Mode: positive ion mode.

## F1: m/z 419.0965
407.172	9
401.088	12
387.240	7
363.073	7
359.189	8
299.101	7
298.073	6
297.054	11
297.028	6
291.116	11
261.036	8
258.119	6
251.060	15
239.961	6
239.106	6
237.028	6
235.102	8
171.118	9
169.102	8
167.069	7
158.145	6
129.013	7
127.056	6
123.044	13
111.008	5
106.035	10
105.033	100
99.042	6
Ion formula probably C20H19O10+. This scan alone may not settle the call. Confidence 0.79. Observed at 211 s.
Peak formulas, by exact mass: 401.088: C20H17O9+ (H2O lost); 363.073: C17H15O9+ (C3H4O lost); 239.106: C16H15O2+ (C4H4O8 lost); 169.102: C13H13+; 167.069: C9H11O3+; 123.044: C7H7O2+; 111.008: C5H3O3+; 105.033: C7H5O+

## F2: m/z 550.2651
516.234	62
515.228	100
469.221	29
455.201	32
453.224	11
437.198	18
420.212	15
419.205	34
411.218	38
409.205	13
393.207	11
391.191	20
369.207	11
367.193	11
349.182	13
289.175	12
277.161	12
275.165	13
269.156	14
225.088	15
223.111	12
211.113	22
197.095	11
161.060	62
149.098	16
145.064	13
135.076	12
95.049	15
Ion formula probably C28H40NO10+. This ion alone may not settle the call. Confidence 0.66. Observed at 211 s.
Peak formulas, by exact mass: 515.228: C28H35O9+ (H2O + NH3 lost); 469.221: C27H33O7+ (CH7NO3 lost); 453.224: C27H33O6+ (CH7NO4 lost); 437.198: C26H29O6+ (C2H11NO4 lost); 419.205: C23H31O7+ (C5H9NO3 lost); 411.218: C25H31O5+ (C3H9NO5 lost); 409.205: C18H33O10+ (C10H7N lost); 393.207: C25H29O4+ (C3H11NO6 lost); 391.191: C25H27O4+ (C3H13NO6 lost); 369.207: C23H29O4+ (C5H11NO6 lost); 277.161: C20H21O+; 275.165: C17H23O3+; 223.111: C16H15O+; 211.113: C15H15O+; 197.095: C14H13O+; 161.060: C10H9O2+; 145.064: C10H9O+; 95.049: C6H7O+

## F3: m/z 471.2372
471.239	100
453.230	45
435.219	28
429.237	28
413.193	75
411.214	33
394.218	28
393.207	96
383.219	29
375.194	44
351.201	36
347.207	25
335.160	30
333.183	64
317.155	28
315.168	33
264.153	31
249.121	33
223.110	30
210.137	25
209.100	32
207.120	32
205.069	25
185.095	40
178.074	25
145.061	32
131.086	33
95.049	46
Ion formula probably C27H35O7+. Confidence 0.86. Observed at 213 s.
Ranked candidates for C27H34O7 [M+H]+: 0.06 14-Deoxyxyloccensin K, COC(=O)CC1C(C)(C)C2OC34CC2C(=O)C1(C)C3CCC1(C)C(c2ccoc2)OC(=O)CC14; 0.05 COC(=O)CC1C(C)(C)C(O)C2CC3C4=CC(=O)OC(c5ccoc5)C4(C)CCC3C1(C)C2=O; 0.89 none of these
Peak formulas, by exact mass: 471.239: precursor; 453.230: C27H33O6+ (H2O lost); 435.219: C27H31O5+ (2 H2O lost); 413.193: C24H29O6+ (C3H6O lost); 411.214: C25H31O5+ (C2H4O2 lost); 393.207: C25H29O4+ (C2H6O3 lost); 383.219: C24H31O4+ (C3H4O3 lost); 375.194: C25H27O3+ (C2H8O4 lost); 333.183: C23H25O2+ (C4H10O5 lost); 223.110: C16H15O+; 185.095: C13H13O+; 131.086: C10H11+; 95.049: C6H7O+

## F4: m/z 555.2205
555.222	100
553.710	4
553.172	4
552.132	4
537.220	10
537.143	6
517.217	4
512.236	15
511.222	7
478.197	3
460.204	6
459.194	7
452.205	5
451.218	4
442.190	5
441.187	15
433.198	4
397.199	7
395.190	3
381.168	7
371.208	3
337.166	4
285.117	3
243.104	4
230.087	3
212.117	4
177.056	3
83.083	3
Ion formula probably C28H36NaO10+. Observed at 213 s.

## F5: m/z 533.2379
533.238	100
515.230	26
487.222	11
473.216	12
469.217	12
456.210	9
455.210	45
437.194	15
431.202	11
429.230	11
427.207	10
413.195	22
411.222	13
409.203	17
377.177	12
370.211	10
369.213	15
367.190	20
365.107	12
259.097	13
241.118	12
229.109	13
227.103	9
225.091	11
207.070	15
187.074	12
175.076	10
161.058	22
Ion formula probably C28H37O10+. Class: Steroids and steroid derivatives. Confidence 0.81. Observed at 216 s.
Ranked candidates for C28H36O10 [M+H]+: 0.44 Nomilinic acid, CC(=O)OC(CC(=O)O)C1(C)C(C(C)(C)O)CC(=O)C2(C)C1CCC1(C)C(c3ccoc3)OC(=O)C3OC312; 0.04 CC(=O)OC1CC(=O)OC(C)(C)C2CC(=O)C3(C)C(CCC(C)(C(O)c4ccoc4)C34OC4C(=O)O)C12C; 0.52 none of these
Peak formulas, by exact mass: 533.238: precursor; 515.230: C28H35O9+ (H2O lost); 473.216: C26H33O8+ (C2H4O2 lost); 455.210: C26H31O7+ (C2H6O3 lost); 437.194: C26H29O6+ (C2H8O4 lost); 429.230: C25H33O6+ (C3H4O4 lost); 413.195: C24H29O6+ (C4H8O4 lost); 367.190: C23H27O4+ (C5H10O6 lost); 259.097: C15H15O4+; 229.109: C11H17O5+; 225.091: C15H13O2+; 187.074: C12H11O2+; 175.076: C11H11O2+

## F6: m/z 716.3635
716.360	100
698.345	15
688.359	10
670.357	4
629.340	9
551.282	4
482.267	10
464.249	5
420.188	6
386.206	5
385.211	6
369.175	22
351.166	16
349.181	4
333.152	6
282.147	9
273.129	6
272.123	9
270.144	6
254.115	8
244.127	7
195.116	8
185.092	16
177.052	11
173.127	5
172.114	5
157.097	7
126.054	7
Neutral losses: CH2O2 to 670.357. Observed at 217 s.

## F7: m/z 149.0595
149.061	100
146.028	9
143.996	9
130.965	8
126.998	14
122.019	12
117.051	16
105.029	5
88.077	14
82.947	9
Ion formula probably C9H9O2+. Observed at 221 s.

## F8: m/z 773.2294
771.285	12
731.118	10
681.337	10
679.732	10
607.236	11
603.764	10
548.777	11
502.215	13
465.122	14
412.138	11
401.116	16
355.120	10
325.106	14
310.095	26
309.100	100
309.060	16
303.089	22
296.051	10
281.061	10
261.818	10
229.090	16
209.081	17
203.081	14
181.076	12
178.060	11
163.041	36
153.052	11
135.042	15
The ion is C37H41O18+. This scan alone may not settle the call. Observed at 223 s.

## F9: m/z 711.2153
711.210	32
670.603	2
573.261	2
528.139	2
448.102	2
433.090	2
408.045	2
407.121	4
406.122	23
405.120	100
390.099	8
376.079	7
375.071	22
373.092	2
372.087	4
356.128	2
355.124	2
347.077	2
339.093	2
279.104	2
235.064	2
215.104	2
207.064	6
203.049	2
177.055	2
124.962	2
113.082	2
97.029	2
Likely formula C32H38O18 ([M+H]+, ion C32H39O18+). Confidence 0.84. Observed at 223 s.
Peak formulas, by exact mass: 711.210: precursor; 405.120: C20H21O9+; 375.071: C18H15O9+; 207.064: C11H11O4+

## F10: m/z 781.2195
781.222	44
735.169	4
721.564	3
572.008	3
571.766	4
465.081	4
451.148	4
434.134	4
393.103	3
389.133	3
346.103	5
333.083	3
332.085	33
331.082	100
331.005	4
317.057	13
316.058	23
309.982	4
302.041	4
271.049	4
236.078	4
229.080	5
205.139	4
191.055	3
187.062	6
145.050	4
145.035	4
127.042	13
Ion formula probably C35H41O20+. Confidence 0.82. Observed at 226 s.
Peak formulas, by exact mass: 781.222: precursor; 331.082: C17H15O7+; 187.062: C8H11O5+

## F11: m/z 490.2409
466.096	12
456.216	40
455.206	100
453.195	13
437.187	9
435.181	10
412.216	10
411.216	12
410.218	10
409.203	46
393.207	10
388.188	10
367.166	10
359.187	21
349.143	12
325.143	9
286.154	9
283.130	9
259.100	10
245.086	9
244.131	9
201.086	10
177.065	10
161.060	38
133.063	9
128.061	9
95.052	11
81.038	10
[M+NH4]+ of C26H32O8; best candidate, uncertain: Obacunoic acid, CC(C)(O)C1CC(=O)C2(C)C(CCC3(C)C(c4ccoc4)OC(=O)C4OC432)C1(C)C=CC(=O)O. This scan alone may not settle the call. Confidence 0.62. Observed at 228 s.
Ranked candidates for C26H32O8 [M+NH4]+: 0.62 Obacunoic acid, CC(C)(O)C1CC(=O)C2(C)C(CCC3(C)C(c4ccoc4)OC(=O)C4OC432)C1(C)C=CC(=O)O; 0.38 none of these
Peak formulas, by exact mass: 455.206: C26H31O7+ (H2O + NH3 lost); 412.216: C24H30NO5+ (C2H6O3 lost); 411.216: C25H31O5+ (CH5NO3 lost); 410.218: C21H32NO7+ (C5H4O lost); 409.203: C25H29O5+ (CH7NO3 lost); 393.207: C25H29O4+ (CH7NO4 lost); 359.187: C21H27O5+ (C5H9NO3 lost); 325.143: C20H21O4+ (C6H15NO4 lost); 161.060: C10H9O2+

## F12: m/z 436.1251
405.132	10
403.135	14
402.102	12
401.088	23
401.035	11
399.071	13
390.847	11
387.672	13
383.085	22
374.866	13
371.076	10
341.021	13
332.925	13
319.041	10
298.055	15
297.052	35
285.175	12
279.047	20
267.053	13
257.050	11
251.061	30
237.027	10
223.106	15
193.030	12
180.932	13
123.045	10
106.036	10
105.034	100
The ion is C20H22NO10+. This scan alone may not settle the call. Some main peaks are unassigned, so the spectrum may be mixed. Observed at 230 s.

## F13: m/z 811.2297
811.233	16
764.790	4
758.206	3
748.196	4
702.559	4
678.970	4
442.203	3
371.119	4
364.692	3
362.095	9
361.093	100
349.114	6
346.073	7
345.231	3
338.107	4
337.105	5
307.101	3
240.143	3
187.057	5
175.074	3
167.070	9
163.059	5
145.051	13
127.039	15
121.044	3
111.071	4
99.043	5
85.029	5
Ion formula probably C36H43O21+. Confidence 0.60. Observed at 232 s.
Peak formulas, by exact mass: 811.233: precursor; 361.093: C18H17O8+; 349.114: C14H21O10+; 337.105: C20H17O5+; 167.070: C9H11O3+; 145.051: C6H9O4+; 127.039: C6H7O3+; 99.043: C5H7O2+; 85.029: C4H5O2+

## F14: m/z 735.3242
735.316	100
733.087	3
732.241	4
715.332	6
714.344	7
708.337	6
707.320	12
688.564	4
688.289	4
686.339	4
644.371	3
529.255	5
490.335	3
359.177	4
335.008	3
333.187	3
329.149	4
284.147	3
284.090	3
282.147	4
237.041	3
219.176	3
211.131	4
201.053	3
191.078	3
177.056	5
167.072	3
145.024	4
Likely formula C37H44N8O7 ([M+Na]+, ion C37H44N8NaO7+). This scan alone may not settle the call. Confidence 0.74. Observed at 239 s.
Peak formulas, by exact mass: 735.316: precursor; 688.289: C36H39N7NaO6+ (CH5NO lost); 219.176: C15H23O+; 177.056: C10H9O3+

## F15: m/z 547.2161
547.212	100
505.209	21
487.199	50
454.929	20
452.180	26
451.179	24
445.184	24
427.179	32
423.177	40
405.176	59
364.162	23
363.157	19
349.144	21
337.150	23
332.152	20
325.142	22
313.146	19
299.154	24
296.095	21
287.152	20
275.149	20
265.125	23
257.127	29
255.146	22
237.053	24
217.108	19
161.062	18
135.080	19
Ion formula probably C28H35O11+. Confidence 0.62. Observed at 243 s.
Peak formulas, by exact mass: 547.212: precursor; 505.209: C26H33O10+ (C2H2O lost); 487.199: C26H31O9+ (C2H4O2 lost); 451.179: C26H27O7+ (C2H8O4 lost); 445.184: C24H29O8+ (C4H6O3 lost); 427.179: C24H27O7+ (C4H8O4 lost); 423.177: C25H27O6+ (C3H8O5 lost); 405.176: C18H29O10+ (C10H6O lost); 363.157: C23H23O4+ (C5H12O7 lost); 349.144: C22H21O4+ (C6H14O7 lost); 337.150: C14H25O9+; 325.142: C20H21O4+; 313.146: C19H21O4+; 275.149: C13H23O6+; 265.125: C18H17O2+; 255.146: C10H23O7+; 237.053: C15H9O3+; 217.108: C10H17O5+; 135.080: C9H11O+

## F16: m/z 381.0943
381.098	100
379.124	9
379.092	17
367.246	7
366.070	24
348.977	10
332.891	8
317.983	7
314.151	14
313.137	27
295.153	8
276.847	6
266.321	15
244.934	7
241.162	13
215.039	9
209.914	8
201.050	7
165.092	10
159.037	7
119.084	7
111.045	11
Ion formula probably C19H18NaO7+. This scan alone may not settle the call. Observed at 244 s.

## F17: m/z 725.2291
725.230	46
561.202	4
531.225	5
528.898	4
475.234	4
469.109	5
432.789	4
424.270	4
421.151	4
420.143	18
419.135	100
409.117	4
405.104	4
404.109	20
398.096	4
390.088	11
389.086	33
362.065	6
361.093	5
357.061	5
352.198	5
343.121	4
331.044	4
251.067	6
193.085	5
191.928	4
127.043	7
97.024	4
Likely formula C33H40O18 ([M+H]+, ion C33H41O18+). Confidence 0.82. Observed at 246 s.
Ranked candidates for C33H40O18 [M+H]+: 0.23 Natsudaidain 3-(4-O-3-hydroxy-3-methylglutaroylglucoside), COc1ccc(-c2oc3c(OC)c(OC)c(OC)c(OC)c3c(=O)c2OC2OC(CO)C(OC(=O)CC(C)(O)CC(=O)O)C(O)C2O)cc1OC; 0.16 COc1ccc(-c2oc3c(OC)c(OC)c(OC)c(OC)c3c(=O)c2OC2OC(COC(=O)CC(C)(O)CC(=O)O)C(O)C(O)C2O)cc1OC; 0.61 none of these
Peak formulas, by exact mass: 725.230: precursor; 475.234: C26H35O8+; 469.109: C24H21O10+; 419.135: C21H23O9+; 405.104: C16H21O12+; 389.086: C19H17O9+; 361.093: C18H17O8+; 357.061: C18H13O8+; 193.085: C11H13O3+

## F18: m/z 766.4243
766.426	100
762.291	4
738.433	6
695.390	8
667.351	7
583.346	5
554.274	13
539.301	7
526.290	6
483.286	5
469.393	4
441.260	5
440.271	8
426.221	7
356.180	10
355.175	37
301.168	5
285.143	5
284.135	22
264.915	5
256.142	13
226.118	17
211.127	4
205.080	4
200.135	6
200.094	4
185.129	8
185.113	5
Likely formula C38H55N9O8 ([M+H]+, ion C38H56N9O8+). Class: Carboxylic acids and derivatives. This scan alone may not settle the call. Confidence 0.88. Observed at 256 s.
Peak formulas, by exact mass: 766.426: precursor; 738.433: C37H56N9O7+ (CO lost); 695.390: C35H51N8O7+ (C3H5NO lost); 226.118: C10H16N3O3+; 185.129: C9H17N2O2+

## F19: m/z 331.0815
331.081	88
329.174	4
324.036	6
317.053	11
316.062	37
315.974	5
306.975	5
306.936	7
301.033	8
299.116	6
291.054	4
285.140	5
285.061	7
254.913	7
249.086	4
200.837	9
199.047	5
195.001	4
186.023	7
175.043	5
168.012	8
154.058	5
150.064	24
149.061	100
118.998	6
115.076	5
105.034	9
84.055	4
Ion formula probably C17H15O7+. Confidence 0.69. Observed at 256 s.
Peak formulas, by exact mass: 331.081: precursor; 301.033: C15H9O7+ (C2H6 lost); 149.061: C9H9O2+ (C8H6O5 lost); 118.998: C3H3O5+; 105.034: C7H5O+

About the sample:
Species: Citrus sinensis
Instrument: maXis 4G
Study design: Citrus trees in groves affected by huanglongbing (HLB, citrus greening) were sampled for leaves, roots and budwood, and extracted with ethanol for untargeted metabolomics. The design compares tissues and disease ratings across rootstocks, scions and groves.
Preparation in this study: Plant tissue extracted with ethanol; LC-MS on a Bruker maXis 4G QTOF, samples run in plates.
Run details: strain: Hamlin; material: Budwood; health: Sick; genotype: rootstock: Swingle; hlb disease rating: 3
Title: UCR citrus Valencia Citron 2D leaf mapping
